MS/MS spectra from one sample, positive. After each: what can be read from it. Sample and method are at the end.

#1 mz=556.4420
+++ (30-100%): [556.4418 [C28H62NO9+ (precursor)] 539.4122 [C28H59O9+ loss of NH3]]
++ (5-30%): [495.3906 [C26H55O8+ loss of C2H7NO] 371.2291 [C16H35O9+ loss of C12H27N] 257.2506 178.1155 177.1141 133.0799 89.0594 [C4H9O2+]]
+ (0-5%): [540.4131 301.2823 213.2210 [C14H29O+] 175.0917 87.0443 [C4H7O2+]]
Tentative composition C28H62NO9+. Retention time: 6.6 min.

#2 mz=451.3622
+++ (30-100%): [451.3613 [C24H51O7+ (precursor)] 370.3045 369.2965 [C22H41O4+ loss of C2H10O3] 283.1726 [C12H27O7+ loss of C12H24] 257.2494 89.0600]
++ (5-30%): [449.2588 363.2989 302.2670 301.2751 [C18H37O3+ loss of C6H14O4] 177.1101 169.1957 [C12H25+] 134.0883 133.0837]
C24H51O7+; most likely C24H50O7 as [M+H]+. No structure assigned. A better scan would help confirm this. Retention time: 6.7 min.
Ranked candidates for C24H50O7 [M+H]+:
- 0.34 Hexaethylene glycol monododecyl ether, CCCCCCCCCCCCOCCOCCOCCOCCOCCOCCO
- 0.07 CCCCCCCCOCCOCCOCCOCCOCCOCCCCCCO
- 0.04 CC(C)CC(C)CC(CC(C)C)OCCOCCOCCOCCOCCOCCO
- 0.04 CCCCCCCC(CCCC)OCCOCCOCCOCCOCCOCCO
- 0.03 CCCCCCCCOCCOCCOCCOCCOCCOCCOCCCC
- 0.48 other

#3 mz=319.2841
+++ (30-100%): [151.0955 [C6H15O4+ loss of C12H24] 133.0880]
++ (5-30%): [319.2820 [C18H39O4+ (precursor)] 317.2064 299.2661 225.2204 [C15H29O+ loss of C3H10O3] 224.0321 181.1268 169.1950 [C12H25+ loss of C6H14O4] 123.1170 [C9H15+ loss of C9H24O4] 111.1142 107.0667 89.0597]
+ (0-5%): [300.2596]
C18H39O4+; most likely C18H38O4 as [M+H]+. No structure assigned. A better scan would help confirm this. Retention time: 6.7 min.

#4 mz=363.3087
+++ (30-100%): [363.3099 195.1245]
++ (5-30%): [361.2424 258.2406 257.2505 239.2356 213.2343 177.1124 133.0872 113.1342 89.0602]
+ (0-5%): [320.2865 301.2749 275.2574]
Ion formula C20H43O5+; adduct and structure open. A better scan would help confirm this. Retention time: 6.7 min.

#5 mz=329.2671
+++ (30-100%): [329.2698 [C19H37O4+ (precursor)] 311.2588 [C19H35O3+ loss of H2O] 237.2219 [C16H29O+ loss of C3H8O3] 220.2179 219.2095 [C16H27+ loss of C3H10O4]]
++ (5-30%): [327.2532 312.2585 256.2416 255.2305 [C16H31O2+ loss of C3H6O2] 238.2232 149.1262 121.1011 [C9H13+] 97.0999 [C7H13+] 95.0870]
Likely the lipid MG 16:1 (C19H36O4, [M+H]+). Retention time: 6.7 min.

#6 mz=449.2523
+++ (30-100%): [369.2964 [C20H42NaO4+ loss of SO3]]
++ (5-30%): [449.2549 [C20H42NaO7S+ (precursor)] 370.3011]
+ (0-5%): [371.3010]
Likely 2-[2-(2-tetradecoxyethoxy)ethoxy]ethyl hydrogen sulfate, CCCCCCCCCCCCCCOCCOCCOCCOS(=O)(=O)O or a close isomer (C20H42O7S, [M+Na]+). Retention time: 6.7 min.
Ranked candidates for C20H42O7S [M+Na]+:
- 0.79 2-[2-(2-tetradecoxyethoxy)ethoxy]ethyl hydrogen sulfate, CCCCCCCCCCCCCCOCCOCCOCCOS(=O)(=O)O
- 0.21 other

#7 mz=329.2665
+++ (30-100%): [311.2550 [C19H35O3+ loss of H2O] 255.2299 [C16H31O2+ loss of C3H6O2] 237.2205 [C16H29O+ loss of C3H8O3] 219.2087 [C16H27+ loss of C3H10O4]]
++ (5-30%): [329.2700 [C19H37O4+ (precursor)] 238.2233 163.1490 [C12H19+ loss of C7H18O4] 149.1352 136.1175 123.1181 121.1024 113.1228 109.0991 97.0631]
C19H37O4+; most likely C19H36O4 as [M+H]+. No structure assigned. A better scan would help confirm this. Retention time: 6.7 min.

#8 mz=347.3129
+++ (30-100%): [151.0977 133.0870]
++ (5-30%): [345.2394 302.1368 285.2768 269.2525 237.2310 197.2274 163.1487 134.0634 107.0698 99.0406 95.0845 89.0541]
Small ions: 107.0698 C4H11O3+. No confident formula. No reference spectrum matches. Retention time: 6.7 min.

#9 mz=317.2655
+++ (30-100%): [299.2576 [C18H35O3+ loss of H2O] 225.2170]
++ (5-30%): [315.1358 300.2593 226.2253 207.2095 [C15H27+ loss of C3H10O4] 137.1276 125.1371 123.1152 111.1172 [C8H15+] 109.1018 [C8H13+] 97.1003 [C7H13+] 95.0857 [C7H11+] 83.0838]
C18H37O4+; most likely C18H36O4 as [M+H]+. No structure assigned. A better scan would help confirm this. Retention time: 6.8 min.

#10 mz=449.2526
+++ (30-100%): [369.2954 [C20H42NaO4+ loss of SO3]]
++ (5-30%): [449.2522 [C20H42NaO7S+ (precursor)] 370.3005]
+ (0-5%): [447.2374]
Likely 2-[2-(2-tetradecoxyethoxy)ethoxy]ethyl hydrogen sulfate, CCCCCCCCCCCCCCOCCOCCOCCOS(=O)(=O)O or a close isomer (C20H42O7S, [M+Na]+). Retention time: 6.8 min.
Ranked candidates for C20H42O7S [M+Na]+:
- 0.79 2-[2-(2-tetradecoxyethoxy)ethoxy]ethyl hydrogen sulfate, CCCCCCCCCCCCCCOCCOCCOCCOS(=O)(=O)O
- 0.21 other

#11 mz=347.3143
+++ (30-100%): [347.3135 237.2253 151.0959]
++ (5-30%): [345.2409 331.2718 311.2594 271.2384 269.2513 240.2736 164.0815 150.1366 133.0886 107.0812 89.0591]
C20H43O4+; most likely C20H42O4 as [M+H]+. No structure assigned. Much of the strong signal is not assigned to this ion. Retention time: 6.8 min.

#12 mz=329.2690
+++ (30-100%): [237.2205 [C16H29O+ loss of C3H8O3] 219.2092 [C16H27+ loss of C3H10O4]]
++ (5-30%): [329.2693 [C19H37O4+ (precursor)] 312.2562 311.2570 [C19H35O3+ loss of H2O] 255.2300 [C16H31O2+ loss of C3H6O2] 238.2253 220.2183 149.1310 [C11H17+ loss of C8H20O4] 135.1159 [C10H15+ loss of C9H22O4] 123.1165 [C9H15+] 121.1003 [C9H13+] 97.1003 [C7H13+] 95.0839]
Likely the lipid MG 16:1 (C19H36O4, [M+H]+). Retention time: 6.8 min.

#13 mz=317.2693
+++ (30-100%): [299.2576 [C18H35O3+ loss of H2O] 225.2193 [C15H29O+ loss of C3H8O3]]
++ (5-30%): [300.2644 226.2270 207.2078 151.1488 [C11H19+ loss of C7H18O4] 137.1306 125.1378 123.1130 111.1181 109.0996 95.0871 85.1021 [C6H13+] 76.0399]
A weak lead: MG 15:0, C18H36O4, [M+H]+. A better scan would help confirm this. Retention time: 6.8 min.

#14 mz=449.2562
+++ (30-100%): [370.2986 369.2963 [C20H42NaO4+ loss of SO3]]
++ (5-30%): [393.2362 391.3396 371.2903 365.3250 345.2106 [C18H33O4S+ loss of C2H9NaO3] 295.1897 252.1948 241.1774 [C12H26NaO3+] 232.1406 193.1295 184.9996 175.1480 [C13H19+]]
Likely 2-[2-(2-tetradecoxyethoxy)ethoxy]ethyl hydrogen sulfate, CCCCCCCCCCCCCCOCCOCCOCCOS(=O)(=O)O or a close isomer (C20H42O7S, [M+Na]+). Class: Organic sulfuric acids and derivatives. A better scan would help confirm this. Retention time: 6.8 min.
Ranked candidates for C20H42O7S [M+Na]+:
- 0.74 2-[2-(2-tetradecoxyethoxy)ethoxy]ethyl hydrogen sulfate, CCCCCCCCCCCCCCOCCOCCOCCOS(=O)(=O)O
- 0.26 other

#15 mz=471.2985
+++ (30-100%): [391.3434 [C22H47O5+ loss of SO3]]
++ (5-30%): [392.3468 195.1231 [C8H19O5+]]
+ (0-5%): [393.3455 285.2793 177.1125 [C8H17O4+]]
Likely CCCCCCCCCCCCCCOCCOCCOCCOCCOS(=O)(=O)O or a close isomer (C22H46O8S, [M+H]+). Retention time: 6.8 min.
Ranked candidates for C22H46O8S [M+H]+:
- 0.72 CCCCCCCCCCCCCCOCCOCCOCCOCCOS(=O)(=O)O
- 0.28 other

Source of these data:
Source: Homo sapiens
Acquired on: maXis
Study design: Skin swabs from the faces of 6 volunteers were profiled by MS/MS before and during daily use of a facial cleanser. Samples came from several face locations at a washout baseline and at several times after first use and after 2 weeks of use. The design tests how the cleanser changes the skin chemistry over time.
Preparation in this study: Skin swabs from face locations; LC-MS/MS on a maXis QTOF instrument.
Material: facial skin swab
Treatment: Colgate facial cleanser
Time: day 1, 24 hours after first use
Data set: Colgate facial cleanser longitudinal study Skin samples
